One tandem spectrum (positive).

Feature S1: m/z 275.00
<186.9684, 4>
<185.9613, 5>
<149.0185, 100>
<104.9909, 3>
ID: Likely inorganic or metal-containing ion. This scan alone may not settle the call. Estimated probability 0.78. RT = 2.2 min

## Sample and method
Sample origin: Mus musculus
MS platform: ABI Sciex 5600 TripleTOF
Sample: material: serum; genotype: Ahr knockout (Ahr-/-); treatment: none (chow diet); chromatography: Reversed phase; ACQUITY UPLC BEH C18 (100 x 2.1mm,1.7um)
Data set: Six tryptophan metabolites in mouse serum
